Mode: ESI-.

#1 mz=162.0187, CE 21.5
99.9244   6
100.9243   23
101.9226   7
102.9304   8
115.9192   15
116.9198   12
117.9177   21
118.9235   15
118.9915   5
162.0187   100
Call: Likely inorganic or metal-containing ion. It comes off at 811 s.

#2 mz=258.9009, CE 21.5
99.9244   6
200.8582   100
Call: Likely inorganic or metal-containing ion. It comes off at 807 s.

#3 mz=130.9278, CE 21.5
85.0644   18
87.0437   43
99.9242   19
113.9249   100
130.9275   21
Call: Likely inorganic or metal-containing ion. It comes off at 814 s.

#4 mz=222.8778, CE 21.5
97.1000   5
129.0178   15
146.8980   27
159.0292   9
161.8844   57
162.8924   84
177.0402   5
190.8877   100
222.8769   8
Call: Likely inorganic or metal-containing ion. It comes off at 801 s.

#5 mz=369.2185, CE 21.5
79.9624   13
233.1657   68 "C14H21N2O-"
295.1811   100 "C19H23N2O-"
307.7776   15
366.7184   15
Call: Ion formula probably C22H29N2O3-. It comes off at 804 s.

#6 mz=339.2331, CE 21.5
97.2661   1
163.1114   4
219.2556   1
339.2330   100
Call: Composition C23H31O2-; not identified further. A better scan would help confirm this. It comes off at 804 s.

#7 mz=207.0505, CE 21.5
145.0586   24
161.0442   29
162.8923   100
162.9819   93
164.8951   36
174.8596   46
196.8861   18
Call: Likely inorganic or metal-containing ion. The spectrum may be mixed. It comes off at 799 s.

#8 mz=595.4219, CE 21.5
87.0906   1
270.8435   2
448.2880   1
475.3799   29 "C30H51O4-"
595.4210   100 "C34H59O8- (precursor)"
Call: Ion formula probably C34H59O8-. It comes off at 799 s.

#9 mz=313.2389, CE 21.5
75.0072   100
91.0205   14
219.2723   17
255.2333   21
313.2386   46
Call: Likely formula C18H34O4 ([M-H]-, ion C18H33O4-). Some main peaks are unassigned, so the spectrum may be mixed. It comes off at 806 s.

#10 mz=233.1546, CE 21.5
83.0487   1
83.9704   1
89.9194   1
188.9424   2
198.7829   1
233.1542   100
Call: Ion formula probably C15H21O2-. A better scan would help confirm this. It comes off at 812 s.

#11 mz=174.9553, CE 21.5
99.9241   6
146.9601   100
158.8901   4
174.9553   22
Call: Likely inorganic or metal-containing ion. It comes off at 812 s.

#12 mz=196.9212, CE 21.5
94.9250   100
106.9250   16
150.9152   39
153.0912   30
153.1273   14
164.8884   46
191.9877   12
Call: Likely inorganic or metal-containing ion. It comes off at 806 s.

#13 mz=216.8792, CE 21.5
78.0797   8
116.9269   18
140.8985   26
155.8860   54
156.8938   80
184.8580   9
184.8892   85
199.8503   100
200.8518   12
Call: Likely inorganic or metal-containing ion. The spectrum may be mixed. It comes off at 811 s.

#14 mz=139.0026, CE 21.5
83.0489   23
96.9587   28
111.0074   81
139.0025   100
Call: Likely inorganic or metal-containing ion. A better scan would help confirm this. It comes off at 808 s.

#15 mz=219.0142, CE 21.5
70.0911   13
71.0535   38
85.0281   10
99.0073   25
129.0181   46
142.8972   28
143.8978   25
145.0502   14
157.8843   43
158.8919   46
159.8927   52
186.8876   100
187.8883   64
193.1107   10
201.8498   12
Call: Likely inorganic or metal-containing ion. It comes off at 806 s.

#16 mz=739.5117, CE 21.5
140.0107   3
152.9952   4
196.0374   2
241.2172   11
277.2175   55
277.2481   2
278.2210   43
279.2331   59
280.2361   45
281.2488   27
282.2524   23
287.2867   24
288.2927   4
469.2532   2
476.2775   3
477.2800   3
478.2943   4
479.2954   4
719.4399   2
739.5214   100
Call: [M-H]- of PE 36:4, C41H74NO8P. The selected precursor is its M+1 isotope peak. It comes off at 809 s.

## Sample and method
Organism: Solanum lycopersicum
Acquired on: Thermo Q Exactive Plus Orbitrap
Study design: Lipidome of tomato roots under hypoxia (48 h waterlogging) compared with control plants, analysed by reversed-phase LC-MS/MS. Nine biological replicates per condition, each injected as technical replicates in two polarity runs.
Sample metadata: material: roots; strain: Moneymaker; method: C30 reversed phase, negative mode; treatment: hypoxia (48 h waterlogging); extract: isopropanol/chloroform/methanol lipid extraction
Study: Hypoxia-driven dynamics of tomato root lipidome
